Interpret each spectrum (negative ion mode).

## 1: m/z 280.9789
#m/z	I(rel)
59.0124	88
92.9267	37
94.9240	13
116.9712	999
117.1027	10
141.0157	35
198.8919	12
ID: Probably not a sample metabolite as such: salt cluster ion, C6H9O6ClNa3-. RT = 14 s

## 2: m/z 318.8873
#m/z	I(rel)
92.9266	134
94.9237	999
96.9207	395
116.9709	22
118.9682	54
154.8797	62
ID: Likely inorganic or metal-containing ion. RT = 15 s

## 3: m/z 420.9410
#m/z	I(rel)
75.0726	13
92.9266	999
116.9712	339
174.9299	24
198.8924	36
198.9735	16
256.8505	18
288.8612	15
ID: Likely inorganic or metal-containing ion. RT = 15 s

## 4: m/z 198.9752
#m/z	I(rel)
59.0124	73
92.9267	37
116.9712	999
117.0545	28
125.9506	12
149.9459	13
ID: Likely inorganic or metal-containing ion. RT = 15 s

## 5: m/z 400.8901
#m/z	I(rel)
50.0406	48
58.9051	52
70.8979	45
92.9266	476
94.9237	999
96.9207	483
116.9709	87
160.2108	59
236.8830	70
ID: Likely inorganic or metal-containing ion. RT = 16 s

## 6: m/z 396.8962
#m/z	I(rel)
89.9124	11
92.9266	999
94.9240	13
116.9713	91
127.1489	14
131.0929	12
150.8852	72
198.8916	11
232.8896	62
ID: Likely inorganic or metal-containing ion. RT = 16 s

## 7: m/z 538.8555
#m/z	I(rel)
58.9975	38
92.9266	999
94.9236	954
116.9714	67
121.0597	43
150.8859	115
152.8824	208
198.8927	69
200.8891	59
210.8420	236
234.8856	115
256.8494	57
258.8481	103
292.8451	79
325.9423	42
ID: Likely inorganic or metal-containing ion. RT = 17 s

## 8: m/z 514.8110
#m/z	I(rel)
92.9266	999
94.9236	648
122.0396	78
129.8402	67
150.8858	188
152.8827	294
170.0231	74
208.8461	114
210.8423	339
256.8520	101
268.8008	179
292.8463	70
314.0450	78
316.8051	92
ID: Likely inorganic or metal-containing ion. RT = 18 s

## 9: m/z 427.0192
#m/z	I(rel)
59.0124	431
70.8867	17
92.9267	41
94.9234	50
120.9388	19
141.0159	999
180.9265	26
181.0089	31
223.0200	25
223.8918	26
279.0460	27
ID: Probably not a sample metabolite as such: salt cluster ion, C10H16O11Na5-. RT = 20 s

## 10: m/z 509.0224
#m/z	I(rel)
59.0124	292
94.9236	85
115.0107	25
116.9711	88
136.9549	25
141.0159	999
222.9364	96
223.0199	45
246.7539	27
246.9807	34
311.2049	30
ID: Probably not a sample metabolite as such: salt cluster ion, C12H19O13Na6-. RT = 20 s

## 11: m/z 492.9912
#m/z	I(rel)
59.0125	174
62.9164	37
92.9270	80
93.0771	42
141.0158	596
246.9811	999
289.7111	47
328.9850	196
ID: Likely inorganic or metal-containing ion. RT = 20 s

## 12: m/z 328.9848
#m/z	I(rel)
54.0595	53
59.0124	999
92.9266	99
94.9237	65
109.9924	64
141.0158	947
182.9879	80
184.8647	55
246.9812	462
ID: Candidate ion formulas, none certain: C9H7N4O6P2- (score 0.53, explains 75%). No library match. RT = 20 s

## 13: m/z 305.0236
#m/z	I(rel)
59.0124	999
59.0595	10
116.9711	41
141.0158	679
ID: Probably not a sample metabolite as such: salt cluster ion, C8H12O8Na3-. This scan alone may not settle the call. RT = 21 s

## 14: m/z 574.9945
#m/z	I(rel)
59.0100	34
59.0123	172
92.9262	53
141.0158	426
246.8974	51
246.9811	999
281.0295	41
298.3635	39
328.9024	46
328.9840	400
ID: Likely inorganic or metal-containing ion. RT = 21 s

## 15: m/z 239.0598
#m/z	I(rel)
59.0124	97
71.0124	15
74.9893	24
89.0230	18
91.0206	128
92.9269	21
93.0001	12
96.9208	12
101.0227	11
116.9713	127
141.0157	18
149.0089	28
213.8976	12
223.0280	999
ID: Candidate ion formulas, none certain: C8H15O6S- (score 0.23, explains 35%). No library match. RT = 21 s

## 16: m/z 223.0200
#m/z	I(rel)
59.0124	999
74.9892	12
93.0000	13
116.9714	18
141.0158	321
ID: Probably not a sample metabolite as such: salt cluster ion, C6H9O6Na2-. RT = 22 s

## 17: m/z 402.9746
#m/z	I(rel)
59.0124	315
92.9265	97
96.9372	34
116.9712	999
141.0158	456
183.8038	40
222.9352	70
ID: Likely inorganic or metal-containing ion. RT = 23 s

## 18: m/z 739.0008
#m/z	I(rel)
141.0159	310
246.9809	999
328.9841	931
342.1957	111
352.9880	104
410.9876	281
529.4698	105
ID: Probably not a sample metabolite as such: salt cluster ion, C14H23N2O21Na8-. This scan alone may not settle the call. RT = 23 s

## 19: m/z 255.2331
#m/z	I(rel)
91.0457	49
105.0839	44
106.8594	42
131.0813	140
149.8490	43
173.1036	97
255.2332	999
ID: Tentative composition C16H31O2-. RT = 23 s

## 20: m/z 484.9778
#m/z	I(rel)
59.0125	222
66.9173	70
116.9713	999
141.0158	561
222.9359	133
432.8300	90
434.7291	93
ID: Likely inorganic or metal-containing ion. RT = 24 s

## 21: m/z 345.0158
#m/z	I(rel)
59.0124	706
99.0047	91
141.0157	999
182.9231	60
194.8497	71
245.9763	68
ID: Probably not a sample metabolite as such: salt cluster ion, C8H13O9Na4-. RT = 27 s

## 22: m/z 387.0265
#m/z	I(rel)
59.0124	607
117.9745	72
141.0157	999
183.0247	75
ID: Probably not a sample metabolite as such: salt cluster ion, C10H15O10Na4-. RT = 32 s

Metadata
Source: Homo sapiens
MS platform: Thermo Scientific Q Exactive Orbitrap
Preparation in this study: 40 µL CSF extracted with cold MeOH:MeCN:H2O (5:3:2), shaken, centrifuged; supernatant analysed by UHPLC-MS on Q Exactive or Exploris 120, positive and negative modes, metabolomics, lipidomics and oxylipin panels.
Sample metadata: time: 1 month after transplantation; treatment: intracerebroventricular transplantation of allogeneic neural stem cells; material: cerebrospinal fluid; method: lipidomics negative mode; clinical group: secondary progressive multiple sclerosis
Project: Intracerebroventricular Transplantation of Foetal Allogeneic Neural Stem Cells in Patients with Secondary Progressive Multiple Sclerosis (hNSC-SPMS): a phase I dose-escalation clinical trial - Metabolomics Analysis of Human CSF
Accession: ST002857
